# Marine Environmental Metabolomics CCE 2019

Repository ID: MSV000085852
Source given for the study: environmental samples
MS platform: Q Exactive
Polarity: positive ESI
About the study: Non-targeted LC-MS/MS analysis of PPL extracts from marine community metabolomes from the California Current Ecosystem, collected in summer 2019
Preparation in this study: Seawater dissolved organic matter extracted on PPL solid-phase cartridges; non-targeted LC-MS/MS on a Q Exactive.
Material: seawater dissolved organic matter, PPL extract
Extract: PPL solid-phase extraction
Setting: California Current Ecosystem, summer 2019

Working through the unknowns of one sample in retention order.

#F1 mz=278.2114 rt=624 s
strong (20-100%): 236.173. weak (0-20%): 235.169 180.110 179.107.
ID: Ion formula probably C17H28NO2+. A better scan would help confirm this.

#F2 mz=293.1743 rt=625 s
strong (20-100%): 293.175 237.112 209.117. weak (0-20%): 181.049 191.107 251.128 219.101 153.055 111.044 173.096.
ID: Ion C17H25O4+, likely [M+H]+ of C17H24O4; structure open.
Fragment ions: 293.175: C17H25O4+ precursor; 237.112: C13H17O4+ (C4H8 lost); 219.101: C13H15O3+ (C4H10O lost); 209.117: C12H17O3+ (C5H8O lost); 191.107: C12H15O2+; 181.049: C9H9O4+; 153.055: C8H9O3+; 111.044: C6H7O2+

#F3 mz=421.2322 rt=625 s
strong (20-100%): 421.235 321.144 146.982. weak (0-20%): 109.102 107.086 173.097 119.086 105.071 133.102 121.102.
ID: [M+Na]+ of C18H39O7P, probably Tri(butoxyethyl)phosphate, CCCCOCCOP(=O)(OCCOCCCC)OCCOCCCC. A better scan would help confirm this.
Fragment ions: 421.235: C18H39NaO7P+ precursor; 321.144: C12H27NaO6P+; 146.982: C2H5NaO4P+; 133.102: C10H13+; 121.102: C9H13+; 119.086: C9H11+; 109.102: C8H13+; 107.086: C8H11+; 105.071: C8H9+
Candidates for C18H39O7P [M+Na]+, with the chance of each: Tri(butoxyethyl)phosphate, CCCCOCCOP(=O)(OCCOCCCC)OCCOCCCC 0.77; tris[2-(2-methylpropoxy)ethyl] phosphate, CC(C)COCCOP(=O)(OCCOCC(C)C)OCCOCC(C)C 0.05; tris(6-hydroxyhexyl) phosphate, O=P(OCCCCCCO)(OCCCCCCO)OCCCCCCO 0.03; none of these 0.15

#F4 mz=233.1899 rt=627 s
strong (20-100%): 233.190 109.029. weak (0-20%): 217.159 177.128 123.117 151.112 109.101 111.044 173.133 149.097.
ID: Ion formula C16H25O+; adduct and structure open.

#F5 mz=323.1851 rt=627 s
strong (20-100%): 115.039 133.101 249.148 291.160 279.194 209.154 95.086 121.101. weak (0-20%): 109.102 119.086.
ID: Ion C18H27O5+, likely [M+H]+ of C18H26O5; structure open.
Fragment ions: 291.160: C17H23O4+ (CH4O lost); 209.154: C13H21O2+; 133.101: C10H13+; 121.101: C9H13+; 119.086: C9H11+; 115.039: C5H7O3+; 109.102: C8H13+; 95.086: C7H11+

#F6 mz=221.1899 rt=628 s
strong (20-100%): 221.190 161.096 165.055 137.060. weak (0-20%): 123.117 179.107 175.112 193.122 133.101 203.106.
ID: Ion C15H25O+, likely [M+H]+ of C15H24O; structure open.

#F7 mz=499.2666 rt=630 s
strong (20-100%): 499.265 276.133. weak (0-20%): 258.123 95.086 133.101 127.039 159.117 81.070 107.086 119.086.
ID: Ion formula probably C27H40NaO7+.
Fragment ions: 499.265: C27H40NaO7+ precursor; 276.133: C14H21NaO4+•; 258.123: C14H19NaO3+•; 159.117: C12H15+; 133.101: C10H13+; 127.039: C6H7O3+; 119.086: C9H11+; 107.086: C8H11+; 95.086: C7H11+; 81.070: C6H9+

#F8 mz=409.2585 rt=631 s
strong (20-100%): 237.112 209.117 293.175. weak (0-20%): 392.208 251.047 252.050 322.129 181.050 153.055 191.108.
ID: Ion C23H37O6+, likely [M+H]+ of C23H36O6; structure open.
Fragment ions: 293.175: C17H25O4+; 237.112: C13H17O4+; 209.117: C12H17O3+; 191.108: C12H15O2+; 181.050: C9H9O4+; 153.055: C8H9O3+

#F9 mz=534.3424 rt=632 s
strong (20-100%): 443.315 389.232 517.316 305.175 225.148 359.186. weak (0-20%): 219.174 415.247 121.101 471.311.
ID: Ion C30H48NO7+, likely [M+NH4]+ of C30H44O7; structure open.
Fragment ions: 517.316: C30H45O7+ (NH3 lost); 471.311: C29H43O5+ (CH5NO2 lost); 359.186: C21H27O5+; 305.175: C18H25O4+; 225.148: C13H21O3+; 219.174: C15H23O+; 121.101: C9H13+

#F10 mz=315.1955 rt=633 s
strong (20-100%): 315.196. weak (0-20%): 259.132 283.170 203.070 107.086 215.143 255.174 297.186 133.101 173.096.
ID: Ion formula C20H27O3+; adduct and structure open.
Fragment ions: 315.196: C20H27O3+ precursor; 297.186: C20H25O2+ (H2O lost); 283.170: C19H23O2+ (CH4O lost); 215.143: C15H19O+; 133.101: C10H13+; 107.086: C8H11+

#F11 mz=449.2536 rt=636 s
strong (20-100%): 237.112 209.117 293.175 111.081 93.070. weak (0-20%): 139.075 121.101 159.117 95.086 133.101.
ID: Ion formula C25H37O7+; adduct and structure open.
Fragment ions: 293.175: C17H25O4+; 209.117: C12H17O3+; 159.117: C12H15+; 139.075: C8H11O2+; 133.101: C10H13+; 121.101: C9H13+; 111.081: C7H11O+; 95.086: C7H11+; 93.070: C7H9+

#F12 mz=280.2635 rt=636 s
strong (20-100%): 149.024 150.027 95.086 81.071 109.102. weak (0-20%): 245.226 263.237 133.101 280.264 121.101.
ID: Ion formula probably C18H34NO+. Some main peaks are unassigned, so the spectrum may be mixed.

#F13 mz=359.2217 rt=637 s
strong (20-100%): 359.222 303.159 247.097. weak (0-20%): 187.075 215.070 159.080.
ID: Ion C22H31O4+, likely [M+H]+ of C22H30O4; structure open.

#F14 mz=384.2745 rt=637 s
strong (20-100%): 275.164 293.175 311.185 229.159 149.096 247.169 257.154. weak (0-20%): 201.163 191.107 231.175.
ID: Ion C21H38NO5+, likely [M+NH4]+ of C21H34O5; structure open. Some main peaks are unassigned, so the spectrum may be mixed.

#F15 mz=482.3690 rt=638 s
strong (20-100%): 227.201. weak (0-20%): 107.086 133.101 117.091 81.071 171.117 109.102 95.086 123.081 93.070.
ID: Ion C24H52NO8+, likely [M+NH4]+ of C24H48O8; structure open. A better scan would help confirm this.
Fragment ions: 227.201: C14H27O2+; 171.117: C13H15+; 133.101: C10H13+; 123.081: C8H11O+; 117.091: C6H13O2+; 109.102: C8H13+; 107.086: C8H11+; 95.086: C7H11+; 93.070: C7H9+; 81.071: C6H9+
Candidates for C24H48O8 [M+NH4]+, with the chance of each: CCCCCCCCCCCC(=O)OCCOCCOCCOCCOCCOCCO 0.12; none of these 0.88

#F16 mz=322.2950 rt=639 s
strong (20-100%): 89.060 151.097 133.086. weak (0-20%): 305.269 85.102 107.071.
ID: [M+NH4]+ of C17H36O4; a weak lead is 2-[2-(2-undecoxyethoxy)ethoxy]ethanol, CCCCCCCCCCCOCCOCCOCCO or something close to it. Likely class: Organooxygen compounds.
Fragment ions: 305.269: C17H37O4+ (NH3 lost); 151.097: C6H15O4+; 107.071: C4H11O3+; 85.102: C6H13+
Candidates for C17H36O4 [M+NH4]+, with the chance of each: 2-[2-(2-undecoxyethoxy)ethoxy]ethanol, CCCCCCCCCCCOCCOCCOCCO 0.69; 2-[2-[2-(9-methyldecoxy)ethoxy]ethoxy]ethanol, CC(C)CCCCCCCCOCCOCCOCCO 0.07; none of these 0.24

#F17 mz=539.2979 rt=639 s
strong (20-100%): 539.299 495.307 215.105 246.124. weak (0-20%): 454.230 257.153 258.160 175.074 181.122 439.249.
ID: Ion C30H44NaO7+, likely [M+Na]+ of C30H44O7; structure open.
Fragment ions: 539.299: C30H44NaO7+ precursor; 439.249: C27H35O5+; 258.160: C15H23NaO2+•; 257.153: C15H22NaO2+; 246.124: C13H19NaO3+•; 215.105: C12H16NaO2+; 181.122: C11H17O2+; 175.074: C9H12NaO2+

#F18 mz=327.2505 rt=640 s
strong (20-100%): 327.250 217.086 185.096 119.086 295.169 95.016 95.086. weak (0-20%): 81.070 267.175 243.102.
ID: Ion formula C17H36NaO4+; adduct and structure open. Another ion of the same compound would help confirm this.

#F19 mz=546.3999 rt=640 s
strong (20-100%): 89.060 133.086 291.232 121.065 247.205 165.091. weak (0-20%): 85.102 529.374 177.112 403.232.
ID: [M+NH4]+ of C29H52O8; a weak lead is CCCCCCCCCc1ccc(OCCOCCOCCOCCOCCOCCOCCO)cc1 or something close to it. Likely class: Benzene and substituted derivatives.
Fragment ions: 529.374: C29H53O8+ (NH3 lost); 291.232: C19H31O2+; 247.205: C17H27O+; 165.091: C10H13O2+; 121.065: C8H9O+; 85.102: C6H13+
Candidates for C29H52O8 [M+NH4]+, with the chance of each: CCCCCCCCCc1ccc(OCCOCCOCCOCCOCCOCCOCCO)cc1 0.22; CCCCCCC(C)(C)c1ccc(OCCOCCOCCOCCOCCOCCOCCO)cc1 0.18; none of these 0.60

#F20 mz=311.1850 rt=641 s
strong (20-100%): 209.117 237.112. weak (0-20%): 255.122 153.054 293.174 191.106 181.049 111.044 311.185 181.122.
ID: Ion formula C17H27O5+; adduct and structure open. A better scan would help confirm this.

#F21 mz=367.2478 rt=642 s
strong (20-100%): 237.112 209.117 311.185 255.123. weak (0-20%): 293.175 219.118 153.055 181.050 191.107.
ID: Ion C21H35O5+, likely [M+H]+ of C21H34O5; structure open.
Fragment ions: 255.123: C13H19O5+; 237.112: C13H17O4+; 209.117: C12H17O3+; 181.050: C9H9O4+; 153.055: C8H9O3+

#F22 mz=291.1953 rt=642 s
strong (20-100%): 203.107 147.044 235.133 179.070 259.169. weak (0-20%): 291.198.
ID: [M+H]+ of C18H26O3; best candidate, uncertain: COC(=O)C=Cc1cc(C(C)(C)C)c(O)c(C(C)(C)C)c1. Likely class: Cinnamic acids and derivatives.
Fragment ions: 291.198: C18H27O3+ precursor; 259.169: C17H23O2+ (CH4O lost); 235.133: C14H19O3+ (C4H8 lost); 203.107: C13H15O2+ (C5H12O lost); 179.070: C10H11O3+; 147.044: C9H7O2+
Candidates for C18H26O3 [M+H]+, with the chance of each: COC(=O)C=Cc1cc(C(C)(C)C)c(O)c(C(C)(C)C)c1 0.58; COC(=O)C=Cc1cc(C(C)(C)C)cc(C(C)(C)C)c1O 0.09; none of these 0.33

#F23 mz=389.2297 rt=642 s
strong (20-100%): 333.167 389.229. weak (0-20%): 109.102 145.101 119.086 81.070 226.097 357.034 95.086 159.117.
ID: Ion C21H34NaO5+, likely [M+Na]+ of C21H34O5; structure open.

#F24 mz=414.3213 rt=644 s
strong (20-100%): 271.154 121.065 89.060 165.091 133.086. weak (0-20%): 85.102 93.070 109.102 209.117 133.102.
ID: Ion C23H44NO5+, likely [M+NH4]+ of C23H40O5; structure open.
Fragment ions: 271.154: C14H23O5+; 209.117: C12H17O3+; 165.091: C10H13O2+; 133.102: C10H13+; 121.065: C8H9O+; 109.102: C8H13+; 93.070: C7H9+; 85.102: C6H13+
Candidates for C23H40O5 [M+NH4]+, with the chance of each: CCCCCCC(C)(C)c1ccc(OCCOCCOCCOCCO)cc1 0.30; none of these 0.70

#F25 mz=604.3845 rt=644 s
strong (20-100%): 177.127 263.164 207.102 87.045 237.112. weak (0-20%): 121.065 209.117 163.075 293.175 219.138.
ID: [M+NH4]+ of C34H50O8; best candidate, uncertain: Cc1cc(CCC(=O)OCCOCCOCCOC(=O)CCc2cc(C)c(O)c(C(C)(C)C)c2)cc(C(C)(C)C)c1O. Likely class: Benzene and substituted derivatives.
Fragment ions: 293.175: C17H25O4+; 263.164: C16H23O3+; 237.112: C13H17O4+; 219.138: C14H19O2+; 209.117: C12H17O3+; 207.102: C12H15O3+; 177.127: C12H17O+; 163.075: C10H11O2+; 121.065: C8H9O+; 87.045: C4H7O2+
Candidates for C34H50O8 [M+NH4]+, with the chance of each: Cc1cc(CCC(=O)OCCOCCOCCOC(=O)CCc2cc(C)c(O)c(C(C)(C)C)c2)cc(C(C)(C)C)c1O 0.66; Cc1cc(CCC(=O)OCCCOCOCCOC(=O)CCc2cc(C)c(O)c(C(C)(C)C)c2)cc(C(C)(C)C)c1O 0.03; none of these 0.31

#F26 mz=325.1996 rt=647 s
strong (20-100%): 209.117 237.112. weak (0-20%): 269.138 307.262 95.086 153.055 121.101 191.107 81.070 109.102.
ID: Ion C18H29O5+, likely [M+H]+ of C18H28O5; structure open.
Fragment ions: 237.112: C13H17O4+ (C5H12O lost); 209.117: C12H17O3+; 191.107: C12H15O2+; 153.055: C8H9O3+; 121.101: C9H13+; 109.102: C8H13+; 95.086: C7H11+; 81.070: C6H9+

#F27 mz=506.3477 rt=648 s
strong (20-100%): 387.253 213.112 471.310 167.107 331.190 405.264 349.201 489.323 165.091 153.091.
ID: Ion C29H48NO6+, likely [M+NH4]+ of C29H44O6; structure open.
Fragment ions: 489.323: C29H45O6+ (NH3 lost); 405.264: C24H37O5+; 213.112: C11H17O4+; 167.107: C10H15O2+; 165.091: C10H13O2+; 153.091: C9H13O2+

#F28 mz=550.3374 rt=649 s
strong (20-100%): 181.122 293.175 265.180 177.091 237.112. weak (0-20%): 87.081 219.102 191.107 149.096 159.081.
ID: Ion C30H48NO8+, likely [M+NH4]+ of C30H44O8; structure open.
Fragment ions: 293.175: C17H25O4+; 265.180: C16H25O3+; 237.112: C13H17O4+; 219.102: C13H15O3+; 191.107: C12H15O2+; 181.122: C11H17O2+; 177.091: C11H13O2+; 159.081: C11H11O+; 149.096: C10H13O+; 87.081: C5H11O+

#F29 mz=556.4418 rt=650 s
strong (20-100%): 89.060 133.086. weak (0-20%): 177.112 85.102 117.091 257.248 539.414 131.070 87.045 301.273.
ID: [M+NH4]+ of C28H58O9; a weak lead is Octaethylene glycol monododecyl ether, CCCCCCCCCCCCOCCOCCOCCOCCOCCOCCOCCOCCO or something close to it. Likely class: Organooxygen compounds.
Fragment ions: 257.248: C16H33O2+; 177.112: C8H17O4+; 133.086: C6H13O3+; 131.070: C6H11O3+; 117.091: C6H13O2+; 89.060: C4H9O2+; 87.045: C4H7O2+; 85.102: C6H13+
Candidates for C28H58O9 [M+NH4]+, with the chance of each: Octaethylene glycol monododecyl ether, CCCCCCCCCCCCOCCOCCOCCOCCOCCOCCOCCOCCO 0.35; none of these 0.65

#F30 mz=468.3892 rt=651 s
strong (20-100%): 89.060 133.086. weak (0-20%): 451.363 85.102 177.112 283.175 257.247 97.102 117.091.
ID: Ion C24H54NO7+, likely [M+NH4]+ of C24H50O7; structure open. Likely class: Organooxygen compounds.
Fragment ions: 451.363: C24H51O7+ (NH3 lost); 283.175: C12H27O7+; 257.247: C16H33O2+; 85.102: C6H13+
Candidates for C24H50O7 [M+NH4]+, with the chance of each: Hexaethylene glycol monododecyl ether, CCCCCCCCCCCCOCCOCCOCCOCCOCCOCCO 0.38; CCCCCCCCCCC(C)OCCOCCOCCOCCOCCOCCO (in silico) 0.05; none of these 0.57

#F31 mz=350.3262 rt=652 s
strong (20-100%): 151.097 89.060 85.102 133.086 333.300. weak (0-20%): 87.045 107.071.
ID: [M+NH4]+ of C19H40O4; a weak lead is 2-[2-(2-tridecoxyethoxy)ethoxy]ethanol, CCCCCCCCCCCCCOCCOCCOCCO or something close to it. Likely class: Organooxygen compounds.
Fragment ions: 151.097: C6H15O4+; 107.071: C4H11O3+; 87.045: C4H7O2+; 85.102: C6H13+
Candidates for C19H40O4 [M+NH4]+, with the chance of each: 2-[2-(2-tridecoxyethoxy)ethoxy]ethanol, CCCCCCCCCCCCCOCCOCCOCCO 0.57; none of these 0.43

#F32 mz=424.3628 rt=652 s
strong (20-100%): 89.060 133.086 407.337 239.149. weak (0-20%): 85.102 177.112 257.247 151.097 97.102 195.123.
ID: Likely Laureth-5, CCCCCCCCCCCCOCCOCCOCCOCCOCCO or a close isomer (C22H46O6, [M+NH4]+).
Fragment ions: 239.149: C10H23O6+; 151.097: C6H15O4+; 85.102: C6H13+
Candidates for C22H46O6 [M+NH4]+, with the chance of each: Laureth-5, CCCCCCCCCCCCOCCOCCOCCOCCOCCO 0.82; none of these 0.18

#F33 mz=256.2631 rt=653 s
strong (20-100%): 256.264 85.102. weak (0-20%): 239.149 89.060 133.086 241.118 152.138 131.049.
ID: Ion formula C16H34NO+; adduct and structure open. A better scan would help confirm this.
Fragment ions: 256.264: C16H34NO+ precursor; 85.102: C6H13+

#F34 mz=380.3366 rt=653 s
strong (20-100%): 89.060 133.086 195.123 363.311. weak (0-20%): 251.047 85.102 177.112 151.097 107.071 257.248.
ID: Likely 3,6,9,12-Tetraoxatetracosan-1-ol, CCCCCCCCCCCCOCCOCCOCCOCCO or a close isomer (C20H42O5, [M+NH4]+). Likely class: Organooxygen compounds.
Fragment ions: 363.311: C20H43O5+ (NH3 lost); 195.123: C8H19O5+; 151.097: C6H15O4+; 107.071: C4H11O3+; 85.102: C6H13+
Candidates for C20H42O5 [M+NH4]+, with the chance of each: 3,6,9,12-Tetraoxatetracosan-1-ol, CCCCCCCCCCCCOCCOCCOCCOCCO 0.83; 2-[2-[2-[2-(3-methylundecoxy)ethoxy]ethoxy]ethoxy]ethanol, CCCCCCCCC(C)CCOCCOCCOCCOCCO 0.06; none of these 0.11
